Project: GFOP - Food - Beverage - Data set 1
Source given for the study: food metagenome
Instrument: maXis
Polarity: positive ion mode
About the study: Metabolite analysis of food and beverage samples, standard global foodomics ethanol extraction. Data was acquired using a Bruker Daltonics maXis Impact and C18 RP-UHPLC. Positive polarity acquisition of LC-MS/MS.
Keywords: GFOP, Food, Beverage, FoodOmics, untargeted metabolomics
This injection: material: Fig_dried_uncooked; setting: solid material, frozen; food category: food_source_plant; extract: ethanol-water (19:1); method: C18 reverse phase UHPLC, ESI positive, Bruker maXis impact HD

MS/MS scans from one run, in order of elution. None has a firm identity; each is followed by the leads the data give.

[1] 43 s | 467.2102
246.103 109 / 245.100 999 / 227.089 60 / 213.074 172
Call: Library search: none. Formula: undetermined.

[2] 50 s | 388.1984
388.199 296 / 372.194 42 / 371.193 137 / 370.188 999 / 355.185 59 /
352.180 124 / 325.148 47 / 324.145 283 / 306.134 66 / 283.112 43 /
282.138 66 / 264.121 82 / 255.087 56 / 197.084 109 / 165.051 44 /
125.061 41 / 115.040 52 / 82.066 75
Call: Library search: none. Formula: undetermined. Mass differences fit H2O to 370.188, 2 H2O to 352.180. Small ions: 115.040 C5H7O3+, 82.066 C5H8N+.

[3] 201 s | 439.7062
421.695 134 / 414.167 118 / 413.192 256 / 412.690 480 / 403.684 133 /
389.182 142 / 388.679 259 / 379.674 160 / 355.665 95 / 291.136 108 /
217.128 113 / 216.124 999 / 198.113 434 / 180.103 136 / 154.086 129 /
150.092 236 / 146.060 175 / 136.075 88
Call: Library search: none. Formula: undetermined. Small ions: 150.092 C9H12NO+.

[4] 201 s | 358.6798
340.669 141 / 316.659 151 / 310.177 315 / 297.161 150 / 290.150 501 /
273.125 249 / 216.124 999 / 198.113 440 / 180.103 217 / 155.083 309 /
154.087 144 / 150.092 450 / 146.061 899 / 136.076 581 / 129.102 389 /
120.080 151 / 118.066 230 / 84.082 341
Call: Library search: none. Formula: undetermined. Mass differences fit H2O to 340.669. Small ions: 150.092 C9H12NO+, 118.066 C8H8N+, 84.082 C5H10N+. Possible markers: 84.082 (lysine or pipecolate immonium).

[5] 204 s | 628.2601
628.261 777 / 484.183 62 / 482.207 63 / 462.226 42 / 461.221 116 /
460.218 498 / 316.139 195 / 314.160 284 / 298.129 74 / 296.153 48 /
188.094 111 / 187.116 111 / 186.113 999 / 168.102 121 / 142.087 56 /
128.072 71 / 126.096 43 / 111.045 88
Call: Ion formula probably C28H39N5NaO10+. This ion alone may not settle the call.
Assigned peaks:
111.045 C6H7O2+
128.072 C6H10NO2+
142.087 C7H12NO2+
168.102 C7H12N4O+•
186.113 C9H16NO3+
188.094 C9H10N5+
628.261 C28H39N5NaO10+ (precursor)

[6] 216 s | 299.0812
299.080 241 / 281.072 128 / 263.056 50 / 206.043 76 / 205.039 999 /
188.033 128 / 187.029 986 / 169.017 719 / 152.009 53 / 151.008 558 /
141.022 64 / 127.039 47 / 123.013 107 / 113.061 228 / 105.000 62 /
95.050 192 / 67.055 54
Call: Probably not a sample metabolite as such: calcium adduct ion, CaC12H19O6+.

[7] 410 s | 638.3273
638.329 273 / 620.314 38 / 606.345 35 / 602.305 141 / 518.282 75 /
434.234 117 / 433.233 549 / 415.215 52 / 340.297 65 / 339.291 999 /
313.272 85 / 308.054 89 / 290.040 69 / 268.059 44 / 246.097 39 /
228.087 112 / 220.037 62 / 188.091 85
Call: Likely formula C27H54NO12P ([M+Na]+, ion C27H54NNaO12P+). Class: Glycerophospholipids. This ion alone may not settle the call.
Assigned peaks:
220.037 C5H12NNaO5P+
228.087 C10H14NO5+
290.040 C8H14NNaO7P+
339.291 C21H39O3+
638.329 C27H54NNaO12P+ (precursor)

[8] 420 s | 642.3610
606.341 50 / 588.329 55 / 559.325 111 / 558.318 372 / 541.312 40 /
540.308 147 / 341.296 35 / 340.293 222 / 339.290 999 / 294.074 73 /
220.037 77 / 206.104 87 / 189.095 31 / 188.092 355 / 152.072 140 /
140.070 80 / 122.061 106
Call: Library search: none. Formula: undetermined. Small ions: 152.072 C8H10NO2+, 122.061 C7H8NO+.

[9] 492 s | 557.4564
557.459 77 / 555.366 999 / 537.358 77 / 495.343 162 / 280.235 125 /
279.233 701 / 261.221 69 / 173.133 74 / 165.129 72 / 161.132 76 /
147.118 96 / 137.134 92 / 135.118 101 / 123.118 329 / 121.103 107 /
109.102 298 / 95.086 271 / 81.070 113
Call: Composition C36H61O4+; not identified further. This scan alone may not settle the call.
Assigned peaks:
81.070 C6H9+
95.086 C7H11+
109.102 C8H13+
123.118 C9H15+
135.118 C10H15+
147.118 C11H15+
165.129 C11H17O+
173.133 C13H17+
261.221 C18H29O+
279.233 C18H31O2+
557.459 C36H61O4+ (precursor)

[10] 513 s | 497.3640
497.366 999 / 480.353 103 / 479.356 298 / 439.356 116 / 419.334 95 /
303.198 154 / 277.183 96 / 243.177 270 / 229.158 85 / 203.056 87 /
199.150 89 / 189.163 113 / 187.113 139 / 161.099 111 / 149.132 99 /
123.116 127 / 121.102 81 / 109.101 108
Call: Ion formula probably C32H49O4+.
Assigned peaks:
109.101 C8H13+
121.102 C9H13+
187.113 C13H15O+
199.150 C15H19+
243.177 C17H23O+
277.183 C17H25O3+
303.198 C19H27O3+
419.334 C30H43O+ (C2H6O3 lost)
479.356 C32H47O3+ (H2O lost)
497.366 C32H49O4+ (precursor)

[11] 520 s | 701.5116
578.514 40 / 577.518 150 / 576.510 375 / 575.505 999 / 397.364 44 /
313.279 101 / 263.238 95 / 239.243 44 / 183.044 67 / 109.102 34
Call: Ion formula probably C39H74O8P+. This ion alone may not settle the call.
Assigned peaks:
183.044 C12H7O2+
263.238 C18H31O+
575.505 C37H67O4+

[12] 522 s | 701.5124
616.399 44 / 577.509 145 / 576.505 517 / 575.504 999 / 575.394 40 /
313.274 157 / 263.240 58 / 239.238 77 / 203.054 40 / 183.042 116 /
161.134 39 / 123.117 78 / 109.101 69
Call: [M+H]+ of C39H73O8P; a weak lead is 1-palmitoyl-2-linoleoyl-glycero-3-phosphoethanol, CCCCCC=CCC=CCCCCCCCC(=O)OC(COC(=O)CCCCCCCCCCCCCCC)COP(=O)(O)OCC or something close to it. Class: Glycerophospholipids.
Possible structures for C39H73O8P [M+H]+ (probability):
1-palmitoyl-2-linoleoyl-glycero-3-phosphoethanol, CCCCCC=CCC=CCCCCCCCC(=O)OC(COC(=O)CCCCCCCCCCCCCCC)COP(=O)(O)OCC (54%)
CCCCCC=CCC=CCCCCCCCC(=O)OCC(COP(=O)(O)OCC)OC(=O)CCCCCCCCCCCCCCC (13%)
CCCCCC=CCC=CCCCCCCCC(=O)OC(COC(=O)C(C)CCCCCCCCCCCCC)COP(=O)(O)OCC (3%)
something else (30%)
Assigned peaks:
109.101 C8H13+
123.117 C9H15+
183.042 C5H12O5P+
239.238 C16H31O+
313.274 C19H37O3+
575.504 C37H67O4+

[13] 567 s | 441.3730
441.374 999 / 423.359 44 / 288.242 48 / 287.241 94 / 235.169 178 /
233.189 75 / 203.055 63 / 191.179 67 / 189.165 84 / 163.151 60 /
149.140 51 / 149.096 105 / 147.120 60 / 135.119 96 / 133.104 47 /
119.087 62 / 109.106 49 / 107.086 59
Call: Composition C30H49O2+; not identified further.

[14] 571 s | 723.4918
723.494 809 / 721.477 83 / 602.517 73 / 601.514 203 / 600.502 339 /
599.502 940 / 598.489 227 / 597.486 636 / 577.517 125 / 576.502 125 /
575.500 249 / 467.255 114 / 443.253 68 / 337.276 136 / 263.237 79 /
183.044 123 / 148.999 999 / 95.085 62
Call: Likely formula C39H73O8P ([M+Na]+, ion C39H73NaO8P+). This ion alone may not settle the call.
Assigned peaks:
95.085 C7H11+
148.999 C2H7NaO4P+
183.044 C12H7O2+
337.276 C21H37O3+
467.255 C23H41NaO6P+
577.517 C35H70NaO4+
599.502 C37H68NaO4+
723.494 C39H73NaO8P+ (precursor)

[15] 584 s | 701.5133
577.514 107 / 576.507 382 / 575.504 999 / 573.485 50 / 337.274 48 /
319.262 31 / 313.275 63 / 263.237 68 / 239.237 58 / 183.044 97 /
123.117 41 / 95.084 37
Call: [M+H]+ of C39H73O8P; a weak lead is 1-palmitoyl-2-linoleoyl-glycero-3-phosphoethanol, CCCCCC=CCC=CCCCCCCCC(=O)OC(COC(=O)CCCCCCCCCCCCCCC)COP(=O)(O)OCC or something close to it. Class: Glycerophospholipids.
Possible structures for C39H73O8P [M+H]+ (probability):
1-palmitoyl-2-linoleoyl-glycero-3-phosphoethanol, CCCCCC=CCC=CCCCCCCCC(=O)OC(COC(=O)CCCCCCCCCCCCCCC)COP(=O)(O)OCC (56%)
CCCCCC=CCC=CCCCCCCCC(=O)OCC(COP(=O)(O)OCC)OC(=O)CCCCCCCCCCCCCCC (13%)
CCCCCC=CCC=CCCCCCCCC(=O)OC(COC(=O)C(C)CCCCCCCCCCCCC)COP(=O)(O)OCC (3%)
something else (28%)
Assigned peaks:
123.117 C9H15+
183.044 C12H7O2+
239.237 C16H31O+
263.237 C18H31O+
313.275 C19H37O3+
337.274 C21H37O3+
575.504 C37H67O4+

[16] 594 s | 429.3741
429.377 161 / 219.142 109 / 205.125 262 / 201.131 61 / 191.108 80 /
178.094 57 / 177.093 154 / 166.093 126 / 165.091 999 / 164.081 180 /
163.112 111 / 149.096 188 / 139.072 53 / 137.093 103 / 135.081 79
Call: Composition C29H49O2+; not identified further. This scan alone may not settle the call.

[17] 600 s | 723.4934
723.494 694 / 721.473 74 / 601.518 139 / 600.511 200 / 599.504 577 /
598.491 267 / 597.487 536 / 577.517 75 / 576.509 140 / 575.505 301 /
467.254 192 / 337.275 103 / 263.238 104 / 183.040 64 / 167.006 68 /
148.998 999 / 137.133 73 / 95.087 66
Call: [M+Na]+ of C39H73O8P; a weak lead is CCCCCC=CCC=CCCCCCCCC(=O)OCC(COP(=O)(O)OCC)OC(=O)CCCCCCCCCCCCCCC or something close to it. This ion alone may not settle the call.
Assigned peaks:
137.133 C10H17+
148.998 C2H7NaO4P+
263.238 C18H31O+
467.254 C23H41NaO6P+
599.504 C37H68NaO4+
601.518 C37H70NaO4+
723.494 C39H73NaO8P+ (precursor)

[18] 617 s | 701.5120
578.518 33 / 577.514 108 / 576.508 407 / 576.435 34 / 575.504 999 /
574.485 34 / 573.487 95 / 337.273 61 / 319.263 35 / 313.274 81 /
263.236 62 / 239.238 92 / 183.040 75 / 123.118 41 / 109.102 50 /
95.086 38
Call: [M+H]+ of C39H73O8P; a weak lead is 1-palmitoyl-2-linoleoyl-glycero-3-phosphoethanol, CCCCCC=CCC=CCCCCCCCC(=O)OC(COC(=O)CCCCCCCCCCCCCCC)COP(=O)(O)OCC or something close to it. Class: Glycerophospholipids.
Possible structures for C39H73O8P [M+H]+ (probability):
1-palmitoyl-2-linoleoyl-glycero-3-phosphoethanol, CCCCCC=CCC=CCCCCCCCC(=O)OC(COC(=O)CCCCCCCCCCCCCCC)COP(=O)(O)OCC (56%)
CCCCCC=CCC=CCCCCCCCC(=O)OCC(COP(=O)(O)OCC)OC(=O)CCCCCCCCCCCCCCC (13%)
CCCCCC=CCC=CCCCCCCCC(=O)OC(COC(=O)C(C)CCCCCCCCCCCCC)COP(=O)(O)OCC (3%)
something else (28%)
Assigned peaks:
109.102 C8H13+
123.118 C9H15+
239.238 C16H31O+
313.274 C19H37O3+
575.504 C37H67O4+

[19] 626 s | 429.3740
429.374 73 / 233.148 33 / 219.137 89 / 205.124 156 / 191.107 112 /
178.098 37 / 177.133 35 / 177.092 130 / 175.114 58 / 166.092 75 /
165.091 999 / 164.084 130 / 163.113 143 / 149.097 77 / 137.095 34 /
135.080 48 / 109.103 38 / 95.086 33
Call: Likely formula C29H48O2 ([M+H]+, ion C29H49O2+). Class: Prenol lipids.
Possible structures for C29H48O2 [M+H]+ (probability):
C=C(C)CCCC(C)CCCC(C)CCCC1(C)CCc2c(C)c(O)c(C)c(C)c2O1 (30%)
C=C(C)C(CCC(C)CCCC(C)C)CCC1(C)CCc2c(C)c(O)c(C)c(C)c2O1 (3%)
something else (67%)
Assigned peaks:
135.080 C9H11O+
149.097 C10H13O+
163.113 C11H15O+
164.084 C10H12O2+•
165.091 C10H13O2+
177.092 C11H13O2+
191.107 C12H15O2+
205.124 C13H17O2+
429.374 C29H49O2+ (precursor)

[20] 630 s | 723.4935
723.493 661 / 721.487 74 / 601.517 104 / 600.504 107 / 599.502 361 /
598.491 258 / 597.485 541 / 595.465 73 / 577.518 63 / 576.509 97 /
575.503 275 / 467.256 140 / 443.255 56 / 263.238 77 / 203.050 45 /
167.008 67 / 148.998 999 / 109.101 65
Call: [M+Na]+ of C39H73O8P; a weak lead is CCCCCC=CCC=CCCCCCCCC(=O)OCC(COP(=O)(O)OCC)OC(=O)CCCCCCCCCCCCCCC or something close to it. Class: Glycerophospholipids.
Possible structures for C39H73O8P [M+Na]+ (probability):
1-palmitoyl-2-linoleoyl-glycero-3-phosphoethanol, CCCCCC=CCC=CCCCCCCCC(=O)OC(COC(=O)CCCCCCCCCCCCCCC)COP(=O)(O)OCC (30%)
CCCCCC=CCC=CCCCCCCCC(=O)OCC(COP(=O)(O)OCC)OC(=O)CCCCCCCCCCCCCCC (20%)
CCCCCC=CCC=CCCCCCCCC(=O)OC(COC(=O)C(C)CCCCCCCCCCCCC)COP(=O)(O)OCC (4%)
something else (46%)
Assigned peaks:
109.101 C8H13+
148.998 C2H7NaO4P+
263.238 C18H31O+
443.255 C21H41NaO6P+
467.256 C23H41NaO6P+
577.518 C35H70NaO4+
599.502 C37H68NaO4+
601.517 C37H70NaO4+

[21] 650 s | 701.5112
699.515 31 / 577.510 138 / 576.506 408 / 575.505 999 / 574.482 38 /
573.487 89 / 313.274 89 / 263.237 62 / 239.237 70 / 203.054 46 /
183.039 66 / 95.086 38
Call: [M+H]+ of C39H73O8P; a weak lead is 1-palmitoyl-2-linoleoyl-glycero-3-phosphoethanol, CCCCCC=CCC=CCCCCCCCC(=O)OC(COC(=O)CCCCCCCCCCCCCCC)COP(=O)(O)OCC or something close to it. Class: Glycerophospholipids.
Possible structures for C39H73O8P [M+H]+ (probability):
1-palmitoyl-2-linoleoyl-glycero-3-phosphoethanol, CCCCCC=CCC=CCCCCCCCC(=O)OC(COC(=O)CCCCCCCCCCCCCCC)COP(=O)(O)OCC (55%)
CCCCCC=CCC=CCCCCCCCC(=O)OCC(COP(=O)(O)OCC)OC(=O)CCCCCCCCCCCCCCC (13%)
CCCCCC=CCC=CCCCCCCCC(=O)OC(COC(=O)C(C)CCCCCCCCCCCCC)COP(=O)(O)OCC (3%)
something else (29%)
Assigned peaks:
263.237 C18H31O+
313.274 C19H37O3+
575.505 C37H67O4+

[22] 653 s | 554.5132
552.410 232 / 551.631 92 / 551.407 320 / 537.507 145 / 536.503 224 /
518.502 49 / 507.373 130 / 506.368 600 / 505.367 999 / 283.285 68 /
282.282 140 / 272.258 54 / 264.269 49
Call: Ion formula probably C34H68NO4+. This scan alone may not settle the call. Some main peaks are unassigned, so the spectrum may be mixed.

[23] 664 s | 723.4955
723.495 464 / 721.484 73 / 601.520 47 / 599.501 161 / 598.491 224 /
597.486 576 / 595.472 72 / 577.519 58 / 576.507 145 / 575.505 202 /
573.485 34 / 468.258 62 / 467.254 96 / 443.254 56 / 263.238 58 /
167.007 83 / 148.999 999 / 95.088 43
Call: [M+Na]+ of C39H73O8P; a weak lead is CCCCCC=CCC=CCCCCCCCC(=O)OCC(COP(=O)(O)OCC)OC(=O)CCCCCCCCCCCCCCC or something close to it. Class: Glycerophospholipids.
Possible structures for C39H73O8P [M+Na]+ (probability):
1-palmitoyl-2-linoleoyl-glycero-3-phosphoethanol, CCCCCC=CCC=CCCCCCCCC(=O)OC(COC(=O)CCCCCCCCCCCCCCC)COP(=O)(O)OCC (30%)
CCCCCC=CCC=CCCCCCCCC(=O)OCC(COP(=O)(O)OCC)OC(=O)CCCCCCCCCCCCCCC (20%)
CCCCCC=CCC=CCCCCCCCC(=O)OC(COC(=O)C(C)CCCCCCCCCCCCC)COP(=O)(O)OCC (4%)
something else (46%)
Assigned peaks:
148.999 C2H7NaO4P+
263.238 C18H31O+
443.254 C21H41NaO6P+
467.254 C23H41NaO6P+
599.501 C37H68NaO4+
601.520 C37H70NaO4+
723.495 C39H73NaO8P+ (precursor)

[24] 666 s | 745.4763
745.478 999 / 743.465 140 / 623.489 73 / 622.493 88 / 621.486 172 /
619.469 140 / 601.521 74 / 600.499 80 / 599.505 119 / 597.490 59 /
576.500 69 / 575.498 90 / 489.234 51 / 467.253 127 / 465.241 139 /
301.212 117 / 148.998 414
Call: Likely formula C41H71O8P ([M+Na]+, ion C41H71NaO8P+). Class: Glycerophospholipids. This scan alone may not settle the call.
Possible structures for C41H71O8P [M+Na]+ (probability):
CCC=CCC=CCC=CCCCCCCCC(=O)OC(COC(=O)CCCCCCCC=CCC=CCCCCC)COP(=O)(O)OCC (30%)
something else (70%)
Assigned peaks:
148.998 C2H7NaO4P+
621.486 C39H66NaO4+
622.493 C39H67NaO4+•
745.478 C41H71NaO8P+ (precursor)

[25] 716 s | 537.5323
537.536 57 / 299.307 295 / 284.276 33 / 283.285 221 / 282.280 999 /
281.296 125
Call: [M+H]+ of C34H68N2O2; a weak lead is N-[2-(hexadecanoylamino)ethyl]hexadecanamide, CCCCCCCCCCCCCCCC(=O)NCCNC(=O)CCCCCCCCCCCCCCC or something close to it. Class: Fatty Acyls.
Possible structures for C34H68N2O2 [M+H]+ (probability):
N-[2-(hexadecanoylamino)ethyl]hexadecanamide, CCCCCCCCCCCCCCCC(=O)NCCNC(=O)CCCCCCCCCCCCCCC (68%)
something else (32%)
Assigned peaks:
281.296 C18H37N2+
282.280 C18H36NO+
299.307 C18H39N2O+
537.536 C34H69N2O2+ (precursor)

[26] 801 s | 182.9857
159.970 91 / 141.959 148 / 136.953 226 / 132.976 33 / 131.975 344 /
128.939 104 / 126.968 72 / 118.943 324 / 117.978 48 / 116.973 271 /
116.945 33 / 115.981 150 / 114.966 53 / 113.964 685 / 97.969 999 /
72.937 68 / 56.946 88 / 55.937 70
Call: Likely inorganic or metal-containing ion.
